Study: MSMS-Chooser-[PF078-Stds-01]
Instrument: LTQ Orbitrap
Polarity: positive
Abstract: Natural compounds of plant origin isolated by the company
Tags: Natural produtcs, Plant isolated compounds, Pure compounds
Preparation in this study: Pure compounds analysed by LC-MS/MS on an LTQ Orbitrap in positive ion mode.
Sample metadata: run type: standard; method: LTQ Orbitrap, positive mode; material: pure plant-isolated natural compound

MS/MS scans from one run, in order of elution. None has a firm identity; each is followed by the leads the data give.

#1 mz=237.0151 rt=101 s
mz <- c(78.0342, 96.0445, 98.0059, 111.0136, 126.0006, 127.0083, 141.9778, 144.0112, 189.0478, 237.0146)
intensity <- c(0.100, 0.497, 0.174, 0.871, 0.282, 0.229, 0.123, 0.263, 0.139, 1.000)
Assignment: Tentative composition C10H9N2OS2+. Class: Pyridines and derivatives. (p = 0.64).
Ranked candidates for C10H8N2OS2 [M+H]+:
- 1-oxido-2-(pyridin-2-yldisulfanyl)pyridin-1-ium, [O-][n+]1ccccc1SSc1ccccn1 (17%)
- 2-pyridin-2-ylsulfinylsulfanylpyridine, [O-][S+](Sc1ccccn1)c1ccccn1 (7%)
- other (76%)
Peak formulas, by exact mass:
- m/z 78.0342 C5H4N+
- m/z 96.0445 C5H6NO+
- m/z 98.0059 C4H4NS+
- m/z 111.0136 C5H5NS+•
- m/z 126.0006 C5H4NOS+
- m/z 127.0083 C5H5NOS+•
- m/z 141.9778 C5H4NS2+ (C5H5NO lost)
- m/z 189.0478 C10H9N2S+ (OS lost)
- m/z 237.0146 C10H9N2OS2+ (precursor)

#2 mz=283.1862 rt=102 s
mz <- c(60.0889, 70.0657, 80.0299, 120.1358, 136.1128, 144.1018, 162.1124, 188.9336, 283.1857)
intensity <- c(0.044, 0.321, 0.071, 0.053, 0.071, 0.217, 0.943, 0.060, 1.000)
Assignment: Likely Bis-tris propane, OCC(CO)(CO)NCCCNC(CO)(CO)CO (C11H26N2O6, [M+H]+). Class: Organonitrogen compounds. (p = 0.72).
Ranked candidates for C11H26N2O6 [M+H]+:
- Bis-tris propane, OCC(CO)(CO)NCCCNC(CO)(CO)CO (72%)
- other (28%)
Peak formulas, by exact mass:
- m/z 70.0657 C4H8N+
- m/z 136.1128 C9H14N+
- m/z 144.1018 C7H14NO2+
- m/z 162.1124 C7H16NO3+
- m/z 283.1857 C11H27N2O6+ (precursor)

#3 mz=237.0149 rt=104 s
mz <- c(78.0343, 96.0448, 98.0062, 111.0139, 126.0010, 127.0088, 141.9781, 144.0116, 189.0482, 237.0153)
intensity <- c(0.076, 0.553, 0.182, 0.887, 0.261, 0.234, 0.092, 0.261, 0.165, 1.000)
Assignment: Tentative composition C10H9N2OS2+. Class: Pyridines and derivatives. (p = 0.64).
Ranked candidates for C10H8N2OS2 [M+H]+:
- 1-oxido-2-(pyridin-2-yldisulfanyl)pyridin-1-ium, [O-][n+]1ccccc1SSc1ccccn1 (17%)
- 2-pyridin-2-ylsulfinylsulfanylpyridine, [O-][S+](Sc1ccccn1)c1ccccn1 (7%)
- other (76%)
Peak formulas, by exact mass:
- m/z 78.0343 C5H4N+
- m/z 96.0448 C5H6NO+
- m/z 98.0062 C4H4NS+
- m/z 111.0139 C5H5NS+•
- m/z 126.0010 C5H4NOS+
- m/z 127.0088 C5H5NOS+•
- m/z 141.9781 C5H4NS2+ (C5H5NO lost)
- m/z 189.0482 C10H9N2S+ (OS lost)
- m/z 237.0153 C10H9N2OS2+ (precursor)

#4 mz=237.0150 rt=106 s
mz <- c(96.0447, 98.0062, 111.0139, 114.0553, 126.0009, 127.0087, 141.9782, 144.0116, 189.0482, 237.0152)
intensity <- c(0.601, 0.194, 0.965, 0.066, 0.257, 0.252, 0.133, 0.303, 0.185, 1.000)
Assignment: Tentative composition C10H9N2OS2+. (p = 0.64).
Ranked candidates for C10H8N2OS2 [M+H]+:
- 1-oxido-2-(pyridin-2-yldisulfanyl)pyridin-1-ium, [O-][n+]1ccccc1SSc1ccccn1 (16%)
- 2-pyridin-2-ylsulfinylsulfanylpyridine, [O-][S+](Sc1ccccn1)c1ccccn1 (7%)
- other (77%)
Peak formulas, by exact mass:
- m/z 96.0447 C5H6NO+
- m/z 98.0062 C4H4NS+
- m/z 111.0139 C5H5NS+•
- m/z 126.0009 C5H4NOS+
- m/z 127.0087 C5H5NOS+•
- m/z 141.9782 C5H4NS2+ (C5H5NO lost)
- m/z 189.0482 C10H9N2S+ (OS lost)
- m/z 237.0152 C10H9N2OS2+ (precursor)

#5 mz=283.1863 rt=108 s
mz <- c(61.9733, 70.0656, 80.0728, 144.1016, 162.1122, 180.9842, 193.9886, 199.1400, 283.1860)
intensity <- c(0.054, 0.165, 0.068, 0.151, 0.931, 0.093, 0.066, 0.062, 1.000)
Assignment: Likely Bis-tris propane, OCC(CO)(CO)NCCCNC(CO)(CO)CO (C11H26N2O6, [M+H]+). (p = 0.71).
Ranked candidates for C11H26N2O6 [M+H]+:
- Bis-tris propane, OCC(CO)(CO)NCCCNC(CO)(CO)CO (71%)
- other (29%)
Peak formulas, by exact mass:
- m/z 70.0656 C4H8N+
- m/z 144.1016 C7H14NO2+
- m/z 162.1122 C7H16NO3+
- m/z 283.1860 C11H27N2O6+ (precursor)

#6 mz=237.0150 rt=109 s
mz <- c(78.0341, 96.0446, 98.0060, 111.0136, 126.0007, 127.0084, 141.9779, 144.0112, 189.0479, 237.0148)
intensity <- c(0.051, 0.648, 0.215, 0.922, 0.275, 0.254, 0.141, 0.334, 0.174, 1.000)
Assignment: Tentative composition C10H9N2OS2+. (p = 0.64).
Ranked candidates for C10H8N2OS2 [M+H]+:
- 1-oxido-2-(pyridin-2-yldisulfanyl)pyridin-1-ium, [O-][n+]1ccccc1SSc1ccccn1 (16%)
- 2-pyridin-2-ylsulfinylsulfanylpyridine, [O-][S+](Sc1ccccn1)c1ccccn1 (7%)
- other (77%)
Peak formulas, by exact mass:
- m/z 78.0341 C5H4N+
- m/z 96.0446 C5H6NO+
- m/z 98.0060 C4H4NS+
- m/z 111.0136 C5H5NS+•
- m/z 126.0007 C5H4NOS+
- m/z 127.0084 C5H5NOS+•
- m/z 141.9779 C5H4NS2+ (C5H5NO lost)
- m/z 189.0479 C10H9N2S+ (OS lost)
- m/z 237.0148 C10H9N2OS2+ (precursor)

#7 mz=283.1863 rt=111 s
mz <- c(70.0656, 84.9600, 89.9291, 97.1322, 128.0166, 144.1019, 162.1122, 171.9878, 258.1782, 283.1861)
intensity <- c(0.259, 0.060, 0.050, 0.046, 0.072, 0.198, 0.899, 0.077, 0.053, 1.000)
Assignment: Likely Bis-tris propane, OCC(CO)(CO)NCCCNC(CO)(CO)CO (C11H26N2O6, [M+H]+). Class: Organonitrogen compounds. (p = 0.71).
Ranked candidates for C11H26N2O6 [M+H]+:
- Bis-tris propane, OCC(CO)(CO)NCCCNC(CO)(CO)CO (71%)
- other (29%)
Peak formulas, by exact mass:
- m/z 70.0656 C4H8N+
- m/z 144.1019 C7H14NO2+
- m/z 162.1122 C7H16NO3+
- m/z 283.1861 C11H27N2O6+ (precursor)

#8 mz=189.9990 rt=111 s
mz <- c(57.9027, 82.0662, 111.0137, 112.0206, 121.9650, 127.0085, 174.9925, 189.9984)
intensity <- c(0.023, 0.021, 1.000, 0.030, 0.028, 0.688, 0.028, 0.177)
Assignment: Tentative composition C6H8NO2S2+. Class: Pyridines and derivatives. (p = 0.65).
Ranked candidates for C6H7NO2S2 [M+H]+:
- 3-methylsulfonyl-1H-pyridine-2-thione, CS(=O)(=O)c1ccc[nH]c1=S (25%)
- 5-methylsulfonyl-1H-pyridine-2-thione, CS(=O)(=O)c1ccc(=S)[nH]c1 (13%)
- CS(=O)(=O)c1c[nH]ccc1=S (in silico) (3%)
- other (59%)
Peak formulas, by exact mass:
- m/z 111.0137 C5H5NS+•
- m/z 127.0085 C5H5NOS+•
- m/z 189.9984 C6H8NO2S2+ (precursor)

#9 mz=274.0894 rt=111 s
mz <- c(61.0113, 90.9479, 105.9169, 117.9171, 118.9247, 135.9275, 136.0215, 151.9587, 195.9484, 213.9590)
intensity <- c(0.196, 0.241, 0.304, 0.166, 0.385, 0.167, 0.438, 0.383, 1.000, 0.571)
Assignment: Probably not a sample metabolite as such: iron adduct ion, FeC9H22N4S+. (p = 0.76)

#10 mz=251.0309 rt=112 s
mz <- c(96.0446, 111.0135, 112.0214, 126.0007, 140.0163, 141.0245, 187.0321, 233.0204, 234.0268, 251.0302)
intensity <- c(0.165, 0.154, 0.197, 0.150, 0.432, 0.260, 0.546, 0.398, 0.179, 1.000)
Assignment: Likely formula C11H10N2OS2 ([M+H]+, ion C11H11N2OS2+). (p = 0.84).
Ranked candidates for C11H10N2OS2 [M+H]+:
- 3-methoxy-2-(pyridin-2-yldisulfanyl)pyridine, COc1cccnc1SSc1ccccn1 (34%)
- 4-methoxy-2-(pyridin-2-yldisulfanyl)pyridine, COc1ccnc(SSc2ccccn2)c1 (16%)
- 2-methylsulfinyl-4,9-dihydro-[1,3]thiazino[6,5-b]indole, C[S+]([O-])C1=NCc2c([nH]c3ccccc23)S1 (13%)
- 5-methoxy-2-(pyridin-2-yldisulfanyl)pyridine, COc1ccc(SSc2ccccn2)nc1 (11%)
- other (26%)
Peak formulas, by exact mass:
- m/z 96.0446 C5H6NO+
- m/z 111.0135 C5H5NS+•
- m/z 112.0214 C5H6NS+
- m/z 126.0007 C5H4NOS+
- m/z 140.0163 C6H6NOS+
- m/z 141.0245 C6H7NOS+•
- m/z 187.0321 C10H7N2S+ (CH4OS lost)
- m/z 233.0204 C11H9N2S2+ (H2O lost)
- m/z 234.0268 C11H10N2S2+•
- m/z 251.0302 C11H11N2OS2+ (precursor)

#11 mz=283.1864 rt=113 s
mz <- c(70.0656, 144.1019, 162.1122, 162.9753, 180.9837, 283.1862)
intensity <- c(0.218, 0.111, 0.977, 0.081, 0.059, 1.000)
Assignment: Likely Bis-tris propane, OCC(CO)(CO)NCCCNC(CO)(CO)CO (C11H26N2O6, [M+H]+). Class: Organonitrogen compounds. (p = 0.73).
Ranked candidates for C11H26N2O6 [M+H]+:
- Bis-tris propane, OCC(CO)(CO)NCCCNC(CO)(CO)CO (73%)
- other (27%)
Peak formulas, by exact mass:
- m/z 70.0656 C4H8N+
- m/z 144.1019 C7H14NO2+
- m/z 162.1122 C7H16NO3+
- m/z 283.1862 C11H27N2O6+ (precursor)

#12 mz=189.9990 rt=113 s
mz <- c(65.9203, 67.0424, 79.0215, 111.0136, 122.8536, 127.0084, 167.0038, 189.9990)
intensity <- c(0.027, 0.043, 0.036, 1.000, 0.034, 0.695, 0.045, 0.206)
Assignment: Tentative composition C6H8NO2S2+. Class: Pyridines and derivatives. (p = 0.65).
Ranked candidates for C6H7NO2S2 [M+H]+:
- 3-methylsulfonyl-1H-pyridine-2-thione, CS(=O)(=O)c1ccc[nH]c1=S (25%)
- 5-methylsulfonyl-1H-pyridine-2-thione, CS(=O)(=O)c1ccc(=S)[nH]c1 (13%)
- CS(=O)(=O)c1c[nH]ccc1=S (in silico) (3%)
- other (59%)
Peak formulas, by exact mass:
- m/z 111.0136 C5H5NS+•
- m/z 127.0084 C5H5NOS+•
- m/z 189.9990 C6H8NO2S2+ (precursor)

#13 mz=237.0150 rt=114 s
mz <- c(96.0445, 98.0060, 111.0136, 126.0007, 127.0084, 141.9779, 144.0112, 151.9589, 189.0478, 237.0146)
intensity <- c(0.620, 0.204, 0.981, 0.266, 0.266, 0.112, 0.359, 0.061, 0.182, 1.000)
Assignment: Tentative composition C10H9N2OS2+. Class: Pyridines and derivatives. (p = 0.64).
Ranked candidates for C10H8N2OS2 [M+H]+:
- 1-oxido-2-(pyridin-2-yldisulfanyl)pyridin-1-ium, [O-][n+]1ccccc1SSc1ccccn1 (16%)
- 2-pyridin-2-ylsulfinylsulfanylpyridine, [O-][S+](Sc1ccccn1)c1ccccn1 (7%)
- other (77%)
Peak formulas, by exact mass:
- m/z 96.0445 C5H6NO+
- m/z 98.0060 C4H4NS+
- m/z 111.0136 C5H5NS+•
- m/z 126.0007 C5H4NOS+
- m/z 127.0084 C5H5NOS+•
- m/z 141.9779 C5H4NS2+ (C5H5NO lost)
- m/z 189.0478 C10H9N2S+ (OS lost)
- m/z 237.0146 C10H9N2OS2+ (precursor)

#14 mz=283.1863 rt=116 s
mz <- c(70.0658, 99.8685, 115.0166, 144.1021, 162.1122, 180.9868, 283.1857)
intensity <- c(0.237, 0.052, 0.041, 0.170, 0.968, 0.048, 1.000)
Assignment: Likely Bis-tris propane, OCC(CO)(CO)NCCCNC(CO)(CO)CO (C11H26N2O6, [M+H]+). Class: Organonitrogen compounds. (p = 0.73).
Ranked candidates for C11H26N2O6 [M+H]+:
- Bis-tris propane, OCC(CO)(CO)NCCCNC(CO)(CO)CO (73%)
- other (27%)
Peak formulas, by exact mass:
- m/z 70.0658 C4H8N+
- m/z 144.1021 C7H14NO2+
- m/z 162.1122 C7H16NO3+
- m/z 283.1857 C11H27N2O6+ (precursor)

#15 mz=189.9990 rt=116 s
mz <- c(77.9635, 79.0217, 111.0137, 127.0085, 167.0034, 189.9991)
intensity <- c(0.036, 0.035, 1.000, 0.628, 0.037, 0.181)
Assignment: Tentative formulas, best first: C6H8NO2S2+ 0.63. The first would be C6H7NO2S2 as [M+H]+.

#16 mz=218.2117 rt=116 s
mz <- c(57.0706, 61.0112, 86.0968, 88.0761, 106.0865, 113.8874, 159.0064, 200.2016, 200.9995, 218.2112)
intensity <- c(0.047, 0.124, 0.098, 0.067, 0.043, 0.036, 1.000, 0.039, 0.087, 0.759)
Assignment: The ion is C12H28NO2+. Some main peaks are unassigned, so the spectrum may be mixed.

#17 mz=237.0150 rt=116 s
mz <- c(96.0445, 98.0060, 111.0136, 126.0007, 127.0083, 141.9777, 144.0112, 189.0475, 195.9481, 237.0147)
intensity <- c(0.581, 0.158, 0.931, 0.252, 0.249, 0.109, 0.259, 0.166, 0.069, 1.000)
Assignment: Tentative composition C10H9N2OS2+. Class: Pyridines and derivatives. (p = 0.64).
Ranked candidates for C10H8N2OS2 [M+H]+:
- 1-oxido-2-(pyridin-2-yldisulfanyl)pyridin-1-ium, [O-][n+]1ccccc1SSc1ccccn1 (16%)
- 2-pyridin-2-ylsulfinylsulfanylpyridine, [O-][S+](Sc1ccccn1)c1ccccn1 (7%)
- other (77%)
Peak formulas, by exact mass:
- m/z 96.0445 C5H6NO+
- m/z 98.0060 C4H4NS+
- m/z 111.0136 C5H5NS+•
- m/z 126.0007 C5H4NOS+
- m/z 127.0083 C5H5NOS+•
- m/z 141.9777 C5H4NS2+ (C5H5NO lost)
- m/z 189.0475 C10H9N2S+ (OS lost)
- m/z 237.0147 C10H9N2OS2+ (precursor)

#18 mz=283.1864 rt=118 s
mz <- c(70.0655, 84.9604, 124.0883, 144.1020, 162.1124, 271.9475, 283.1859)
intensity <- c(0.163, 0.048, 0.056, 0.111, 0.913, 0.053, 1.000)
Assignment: Likely Bis-tris propane, OCC(CO)(CO)NCCCNC(CO)(CO)CO (C11H26N2O6, [M+H]+). Class: Organonitrogen compounds. (p = 0.72).
Ranked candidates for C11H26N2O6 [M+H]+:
- Bis-tris propane, OCC(CO)(CO)NCCCNC(CO)(CO)CO (72%)
- other (28%)
Peak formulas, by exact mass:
- m/z 70.0655 C4H8N+
- m/z 144.1020 C7H14NO2+
- m/z 162.1124 C7H16NO3+
- m/z 283.1859 C11H27N2O6+ (precursor)

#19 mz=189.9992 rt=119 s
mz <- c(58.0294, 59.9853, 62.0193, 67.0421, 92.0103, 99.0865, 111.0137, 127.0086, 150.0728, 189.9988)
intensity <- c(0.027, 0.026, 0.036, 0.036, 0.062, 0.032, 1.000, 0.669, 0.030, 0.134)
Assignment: Tentative composition C6H8NO2S2+. Class: Pyridines and derivatives. (p = 0.65).
Ranked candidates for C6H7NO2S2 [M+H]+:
- 3-methylsulfonyl-1H-pyridine-2-thione, CS(=O)(=O)c1ccc[nH]c1=S (25%)
- 5-methylsulfonyl-1H-pyridine-2-thione, CS(=O)(=O)c1ccc(=S)[nH]c1 (13%)
- CS(=O)(=O)c1c[nH]ccc1=S (in silico) (3%)
- other (59%)
Peak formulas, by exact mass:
- m/z 111.0137 C5H5NS+•
- m/z 127.0086 C5H5NOS+•
- m/z 189.9988 C6H8NO2S2+ (precursor)

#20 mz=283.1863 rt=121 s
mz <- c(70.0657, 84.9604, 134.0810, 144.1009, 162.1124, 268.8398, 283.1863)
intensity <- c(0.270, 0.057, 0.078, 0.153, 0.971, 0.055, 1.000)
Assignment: Likely Bis-tris propane, OCC(CO)(CO)NCCCNC(CO)(CO)CO (C11H26N2O6, [M+H]+). Class: Organonitrogen compounds. (p = 0.72).
Ranked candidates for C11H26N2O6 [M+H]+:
- Bis-tris propane, OCC(CO)(CO)NCCCNC(CO)(CO)CO (72%)
- other (28%)
Peak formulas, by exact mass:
- m/z 70.0657 C4H8N+
- m/z 134.0810 C5H12NO3+
- m/z 144.1009 C7H14NO2+
- m/z 162.1124 C7H16NO3+
- m/z 283.1863 C11H27N2O6+ (precursor)

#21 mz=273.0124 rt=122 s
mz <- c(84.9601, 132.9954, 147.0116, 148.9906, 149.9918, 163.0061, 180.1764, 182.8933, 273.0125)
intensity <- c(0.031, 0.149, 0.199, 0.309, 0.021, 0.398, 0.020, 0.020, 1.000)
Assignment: Likely formula C11H10N2OS2 ([M+Na]+, ion C11H10N2NaOS2+). Class: Pyridines and derivatives. Another ion of the same compound would help confirm this. (p = 0.81).
Peak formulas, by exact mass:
- m/z 132.9954 C5H4NNaS+•
- m/z 147.0116 C6H6NNaS+•
- m/z 148.9906 C5H4NNaOS+•
- m/z 163.0061 C6H6NNaOS+•
- m/z 273.0125 C11H10N2NaOS2+ (precursor)

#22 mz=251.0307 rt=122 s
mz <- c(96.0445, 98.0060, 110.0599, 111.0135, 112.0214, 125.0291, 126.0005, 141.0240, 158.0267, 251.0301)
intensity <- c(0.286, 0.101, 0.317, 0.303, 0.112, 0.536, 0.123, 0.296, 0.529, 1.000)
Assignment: Likely formula C11H10N2OS2 ([M+H]+, ion C11H11N2OS2+). Class: Pyridines and derivatives. (p = 0.87).
Peak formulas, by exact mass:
- m/z 96.0445 C5H6NO+
- m/z 98.0060 C4H4NS+
- m/z 110.0599 C6H8NO+
- m/z 111.0135 C5H5NS+•
- m/z 112.0214 C5H6NS+
- m/z 125.0291 C6H7NS+•
- m/z 126.0005 C5H4NOS+
- m/z 141.0240 C6H7NOS+•
- m/z 251.0301 C11H11N2OS2+ (precursor)

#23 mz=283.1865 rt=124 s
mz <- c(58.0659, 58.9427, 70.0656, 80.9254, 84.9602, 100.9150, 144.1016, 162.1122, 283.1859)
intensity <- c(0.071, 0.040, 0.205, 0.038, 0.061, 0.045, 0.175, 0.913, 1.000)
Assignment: Likely Bis-tris propane, OCC(CO)(CO)NCCCNC(CO)(CO)CO (C11H26N2O6, [M+H]+). Class: Organonitrogen compounds. (p = 0.72).
Ranked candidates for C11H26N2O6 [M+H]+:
- Bis-tris propane, OCC(CO)(CO)NCCCNC(CO)(CO)CO (72%)
- other (28%)
Peak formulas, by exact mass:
- m/z 58.0659 C3H8N+
- m/z 70.0656 C4H8N+
- m/z 144.1016 C7H14NO2+
- m/z 162.1122 C7H16NO3+
- m/z 283.1859 C11H27N2O6+ (precursor)

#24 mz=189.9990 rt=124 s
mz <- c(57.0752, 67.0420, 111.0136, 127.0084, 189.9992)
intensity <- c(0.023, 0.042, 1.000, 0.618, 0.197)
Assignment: Tentative composition C6H8NO2S2+. Class: Pyridines and derivatives. (p = 0.65).
Ranked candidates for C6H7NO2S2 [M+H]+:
- 3-methylsulfonyl-1H-pyridine-2-thione, CS(=O)(=O)c1ccc[nH]c1=S (25%)
- 5-methylsulfonyl-1H-pyridine-2-thione, CS(=O)(=O)c1ccc(=S)[nH]c1 (13%)
- CS(=O)(=O)c1c[nH]ccc1=S (in silico) (3%)
- other (59%)
Peak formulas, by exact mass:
- m/z 111.0136 C5H5NS+•
- m/z 127.0084 C5H5NOS+•
- m/z 189.9992 C6H8NO2S2+ (precursor)

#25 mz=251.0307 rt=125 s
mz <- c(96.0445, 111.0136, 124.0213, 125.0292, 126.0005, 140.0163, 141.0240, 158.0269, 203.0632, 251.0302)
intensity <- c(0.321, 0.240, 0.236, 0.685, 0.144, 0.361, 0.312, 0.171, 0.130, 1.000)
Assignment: Likely formula C11H10N2OS2 ([M+H]+, ion C11H11N2OS2+). Class: Pyridines and derivatives. (p = 0.87).
Peak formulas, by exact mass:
- m/z 96.0445 C5H6NO+
- m/z 111.0136 C5H5NS+•
- m/z 124.0213 C6H6NS+
- m/z 125.0292 C6H7NS+•
- m/z 126.0005 C5H4NOS+
- m/z 140.0163 C6H6NOS+
- m/z 141.0240 C6H7NOS+•
- m/z 203.0632 C11H11N2S+ (OS lost)
- m/z 251.0302 C11H11N2OS2+ (precursor)

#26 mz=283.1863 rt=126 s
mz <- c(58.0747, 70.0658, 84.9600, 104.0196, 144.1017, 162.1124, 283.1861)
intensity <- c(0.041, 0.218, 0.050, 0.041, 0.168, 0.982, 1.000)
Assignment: Likely Bis-tris propane, OCC(CO)(CO)NCCCNC(CO)(CO)CO (C11H26N2O6, [M+H]+). Class: Organonitrogen compounds. (p = 0.73).
Ranked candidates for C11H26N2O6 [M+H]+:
- Bis-tris propane, OCC(CO)(CO)NCCCNC(CO)(CO)CO (73%)
- other (27%)
Peak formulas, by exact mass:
- m/z 70.0658 C4H8N+
- m/z 144.1017 C7H14NO2+
- m/z 162.1124 C7H16NO3+
- m/z 283.1861 C11H27N2O6+ (precursor)

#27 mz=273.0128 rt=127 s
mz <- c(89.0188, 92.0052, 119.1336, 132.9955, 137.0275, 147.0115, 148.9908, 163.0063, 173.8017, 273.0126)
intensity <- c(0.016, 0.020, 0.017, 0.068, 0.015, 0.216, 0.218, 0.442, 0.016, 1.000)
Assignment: Likely formula C11H10N2OS2 ([M+Na]+, ion C11H10N2NaOS2+). Class: Pyridines and derivatives. Another ion of the same compound would help confirm this. (p = 0.81).
Peak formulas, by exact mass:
- m/z 132.9955 C5H4NNaS+•
- m/z 147.0115 C6H6NNaS+•
- m/z 148.9908 C5H4NNaOS+•
- m/z 163.0063 C6H6NNaOS+•
- m/z 273.0126 C11H10N2NaOS2+ (precursor)

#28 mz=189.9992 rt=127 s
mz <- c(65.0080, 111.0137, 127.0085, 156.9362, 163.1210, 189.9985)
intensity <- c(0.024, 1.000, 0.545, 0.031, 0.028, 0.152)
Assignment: Tentative formulas, best first: C6H8NO2S2+ 0.17.

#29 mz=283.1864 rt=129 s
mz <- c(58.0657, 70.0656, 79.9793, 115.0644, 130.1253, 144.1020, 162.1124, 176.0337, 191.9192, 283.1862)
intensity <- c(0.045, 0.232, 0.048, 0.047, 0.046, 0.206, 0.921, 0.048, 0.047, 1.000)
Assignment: Likely Bis-tris propane, OCC(CO)(CO)NCCCNC(CO)(CO)CO (C11H26N2O6, [M+H]+). (p = 0.72).
Ranked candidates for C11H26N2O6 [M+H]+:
- Bis-tris propane, OCC(CO)(CO)NCCCNC(CO)(CO)CO (72%)
- other (28%)
Peak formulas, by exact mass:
- m/z 58.0657 C3H8N+
- m/z 70.0656 C4H8N+
- m/z 144.1020 C7H14NO2+
- m/z 162.1124 C7H16NO3+
- m/z 283.1862 C11H27N2O6+ (precursor)

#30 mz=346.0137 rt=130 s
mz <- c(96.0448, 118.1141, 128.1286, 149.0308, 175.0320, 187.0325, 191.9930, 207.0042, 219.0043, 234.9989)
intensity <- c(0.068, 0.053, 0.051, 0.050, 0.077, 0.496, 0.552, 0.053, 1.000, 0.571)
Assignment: Likely O=C(NC(=S)Nc1nc(-c2ccccc2)cs1)c1cccs1 (C15H11N3OS3, [M+H]+). (p = 0.70).
Ranked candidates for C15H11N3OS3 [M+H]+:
- O=C(NC(=S)Nc1nc(-c2ccccc2)cs1)c1cccs1 (70%)
- other (30%)
Peak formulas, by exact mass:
- m/z 96.0448 C5H6NO+
- m/z 175.0320 C9H7N2S+
- m/z 187.0325 C10H7N2S+
- m/z 191.9930 C9H6NS2+
- m/z 207.0042 C9H7N2S2+
- m/z 219.0043 C10H7N2S2+
- m/z 234.9989 C10H7N2OS2+

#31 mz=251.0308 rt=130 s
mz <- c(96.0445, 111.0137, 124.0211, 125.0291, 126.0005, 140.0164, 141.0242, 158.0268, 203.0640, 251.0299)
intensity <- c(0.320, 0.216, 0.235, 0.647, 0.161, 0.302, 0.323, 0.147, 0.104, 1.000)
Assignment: Likely formula C11H10N2OS2 ([M+H]+, ion C11H11N2OS2+). (p = 0.85).
Peak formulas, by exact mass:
- m/z 96.0445 C5H6NO+
- m/z 111.0137 C5H5NS+•
- m/z 124.0211 C6H6NS+
- m/z 125.0291 C6H7NS+•
- m/z 126.0005 C5H4NOS+
- m/z 140.0164 C6H6NOS+
- m/z 141.0242 C6H7NOS+•
- m/z 203.0640 C11H11N2S+ (OS lost)
- m/z 251.0299 C11H11N2OS2+ (precursor)

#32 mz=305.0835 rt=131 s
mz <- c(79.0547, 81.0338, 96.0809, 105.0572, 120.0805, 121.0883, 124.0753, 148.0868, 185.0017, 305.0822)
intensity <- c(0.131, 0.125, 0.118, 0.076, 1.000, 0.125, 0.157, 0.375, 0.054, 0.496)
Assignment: By mass alone: 96.0809 C6H10N+, 81.0338 C5H5O+, 79.0547 C6H7+.

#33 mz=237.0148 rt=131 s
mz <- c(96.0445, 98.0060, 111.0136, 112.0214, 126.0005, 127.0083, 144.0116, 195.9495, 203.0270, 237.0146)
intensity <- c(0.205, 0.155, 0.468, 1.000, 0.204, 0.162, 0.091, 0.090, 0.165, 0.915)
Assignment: Likely formula C10H8N2OS2 ([M+H]+, ion C10H9N2OS2+). Class: Pyridines and derivatives. (p = 0.89).
Ranked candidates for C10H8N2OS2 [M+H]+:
- 2-(pyridin-2-yldisulfanyl)pyridin-3-ol, Oc1cccnc1SSc1ccccn1 (30%)
- 6-(pyridin-2-yldisulfanyl)pyridin-3-ol, Oc1ccc(SSc2ccccn2)nc1 (21%)
- 6-(pyridin-2-yldisulfanyl)-1H-pyridin-2-one, O=c1cccc(SSc2ccccn2)[nH]1 (3%)
- other (46%)
Peak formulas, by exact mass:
- m/z 96.0445 C5H6NO+
- m/z 98.0060 C4H4NS+
- m/z 111.0136 C5H5NS+•
- m/z 112.0214 C5H6NS+
- m/z 126.0005 C5H4NOS+
- m/z 127.0083 C5H5NOS+•
- m/z 203.0270 C10H7N2OS+ (H2S lost)
- m/z 237.0146 C10H9N2OS2+ (precursor)

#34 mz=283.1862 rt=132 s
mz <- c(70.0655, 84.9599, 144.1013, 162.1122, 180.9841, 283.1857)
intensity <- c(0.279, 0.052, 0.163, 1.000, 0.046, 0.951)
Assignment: Likely Bis-tris propane, OCC(CO)(CO)NCCCNC(CO)(CO)CO (C11H26N2O6, [M+H]+). (p = 0.73).
Ranked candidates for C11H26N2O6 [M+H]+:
- Bis-tris propane, OCC(CO)(CO)NCCCNC(CO)(CO)CO (73%)
- other (27%)
Peak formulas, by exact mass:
- m/z 70.0655 C4H8N+
- m/z 144.1013 C7H14NO2+
- m/z 162.1122 C7H16NO3+
- m/z 283.1857 C11H27N2O6+ (precursor)
